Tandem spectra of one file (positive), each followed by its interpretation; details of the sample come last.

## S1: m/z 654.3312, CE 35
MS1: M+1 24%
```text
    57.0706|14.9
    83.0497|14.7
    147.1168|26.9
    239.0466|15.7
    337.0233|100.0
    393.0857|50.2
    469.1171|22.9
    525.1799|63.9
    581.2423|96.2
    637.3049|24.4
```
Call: [M+NH4]+ of C33H50O8P2; best candidate, uncertain: CC(C)(C)c1ccc(OP2(=O)OCC3(CO2)COP(=O)(Oc2ccc(C(C)(C)C)cc2C(C)(C)C)OC3)c(C(C)(C)C)c1. RT = 1.6 min.
Chance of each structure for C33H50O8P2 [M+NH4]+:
- CC(C)(C)c1ccc(OP2(=O)OCC3(CO2)COP(=O)(Oc2ccc(C(C)(C)C)cc2C(C)(C)C)OC3)c(C(C)(C)C)c1, p=57%
- something else, p=43%
Fragment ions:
- m/z 57.0706 C4H9+
- m/z 83.0497 C5H7O+
- m/z 147.1168 C11H15+
- m/z 239.0466 C11H12O4P+
- m/z 337.0233 C11H15O8P2+
- m/z 469.1171 C21H27O8P2+
- m/z 525.1799 C25H35O8P2+
- m/z 581.2423 C29H43O8P2+ (C4H11N lost)
- m/z 637.3049 C33H51O8P2+ (NH3 lost)

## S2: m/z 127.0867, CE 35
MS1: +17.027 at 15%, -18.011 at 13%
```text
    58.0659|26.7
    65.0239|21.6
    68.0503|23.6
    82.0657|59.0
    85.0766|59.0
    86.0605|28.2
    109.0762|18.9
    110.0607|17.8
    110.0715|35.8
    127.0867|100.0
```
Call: Ion formula probably C6H11N2O+. RT = 1.5 min.
Fragment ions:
- m/z 58.0659 C3H8N+ (C3H3NO lost)
- m/z 68.0503 C4H6N+ (C2H5NO lost)
- m/z 82.0657 C5H8N+ (CH3NO lost)
- m/z 85.0766 C4H9N2+ (C2H2O lost)
- m/z 86.0605 C4H8NO+ (C2H3N lost)
- m/z 109.0762 C6H9N2+ (H2O lost)
- m/z 110.0607 C6H8NO+ (NH3 lost)
- m/z 127.0867 precursor

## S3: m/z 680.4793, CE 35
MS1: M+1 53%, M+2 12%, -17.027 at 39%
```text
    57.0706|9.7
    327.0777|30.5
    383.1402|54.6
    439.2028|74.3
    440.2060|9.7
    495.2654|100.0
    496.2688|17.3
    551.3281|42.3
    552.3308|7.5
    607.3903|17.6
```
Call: [M+NH4]+ of C42H63O4P, probably Tris(2,4-di-tert-butylphenyl)phosphate, CC(C)(C)c1ccc(OP(=O)(Oc2ccc(C(C)(C)C)cc2C(C)(C)C)Oc2ccc(C(C)(C)C)cc2C(C)(C)C)c(C(C)(C)C)c1. Class: Organic phosphoric acids and derivatives. RT = 1.6 min.
Chance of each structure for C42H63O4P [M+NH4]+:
- Tris(2,4-di-tert-butylphenyl)phosphate, CC(C)(C)c1ccc(OP(=O)(Oc2ccc(C(C)(C)C)cc2C(C)(C)C)Oc2ccc(C(C)(C)C)cc2C(C)(C)C)c(C(C)(C)C)c1, p=85%
- something else, p=15%
Fragment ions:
- m/z 57.0706 C4H9+ from *C(C)(C)C
- m/z 439.2028 C26H32O4P+
- m/z 495.2654 C30H40O4P+
- m/z 551.3281 C34H48O4P+

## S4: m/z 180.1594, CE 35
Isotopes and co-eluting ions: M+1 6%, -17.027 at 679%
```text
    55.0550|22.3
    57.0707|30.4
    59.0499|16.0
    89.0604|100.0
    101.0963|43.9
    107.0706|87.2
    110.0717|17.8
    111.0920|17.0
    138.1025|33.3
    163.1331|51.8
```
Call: Ion formula probably C8H22NO3+. RT = 1.5 min.
Fragment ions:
- m/z 55.0550 C4H7+
- m/z 57.0707 C4H9+
- m/z 59.0499 C3H7O+
- m/z 89.0604 C4H9O2+ (C4H13NO lost)
- m/z 101.0963 C6H13O+ (C2H9NO2 lost)
- m/z 107.0706 C4H11O3+ (C4H11N lost)
- m/z 163.1331 C8H19O3+ (NH3 lost)

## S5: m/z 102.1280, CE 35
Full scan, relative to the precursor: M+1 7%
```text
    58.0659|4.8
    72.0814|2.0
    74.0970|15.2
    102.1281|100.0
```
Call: [M+H]+ of C6H15N; best candidate, uncertain: Triethylamine, CCN(CC)CC. Class: Organonitrogen compounds. RT = 1.6 min.
Chance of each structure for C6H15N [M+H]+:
- Triethylamine, CCN(CC)CC, p=55%
- something else, p=45%
Fragment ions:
- m/z 58.0659 C3H8N+ (C3H8 lost)
- m/z 72.0814 C4H10N+ (C2H6 lost)
- m/z 74.0970 C4H12N+ (C2H4 lost)
- m/z 102.1281 precursor

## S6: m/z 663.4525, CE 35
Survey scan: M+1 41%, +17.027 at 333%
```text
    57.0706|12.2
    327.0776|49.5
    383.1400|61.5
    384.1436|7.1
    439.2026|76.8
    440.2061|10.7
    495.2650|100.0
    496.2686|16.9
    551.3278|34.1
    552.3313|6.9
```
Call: Composition C42H64O4P+; not identified further. RT = 1.6 min

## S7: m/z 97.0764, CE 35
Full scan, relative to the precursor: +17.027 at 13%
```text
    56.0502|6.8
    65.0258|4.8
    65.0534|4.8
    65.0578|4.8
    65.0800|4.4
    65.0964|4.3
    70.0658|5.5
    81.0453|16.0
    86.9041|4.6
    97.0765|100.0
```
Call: Neutral losses: HCN to 70.0658. Fragments with one fitting formula: 81.0453 C4H5N2+, 70.0658 C4H8N+. No formula scored well. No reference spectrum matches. RT = 1.5 min

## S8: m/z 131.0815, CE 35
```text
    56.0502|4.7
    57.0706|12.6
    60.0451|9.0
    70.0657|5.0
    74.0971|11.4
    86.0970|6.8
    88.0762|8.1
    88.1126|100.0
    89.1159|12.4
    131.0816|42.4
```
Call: Likely formula C5H10N2O2 ([M+H]+, ion C5H11N2O2+). The spectrum may be mixed. RT = 1.6 min

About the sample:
Organism or sample type: Bacteroides thetaiotaomicron
Acquired on: Thermo Q-Exactive HF
Study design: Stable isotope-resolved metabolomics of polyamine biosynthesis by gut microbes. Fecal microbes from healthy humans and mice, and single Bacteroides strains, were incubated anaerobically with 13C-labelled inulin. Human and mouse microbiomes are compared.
Treatment: 13C-labelled inulin tracer
Strain: ATCC 29148
Material: microbial cells
Method: HILIC-HRMS
Time: 24 h
Title: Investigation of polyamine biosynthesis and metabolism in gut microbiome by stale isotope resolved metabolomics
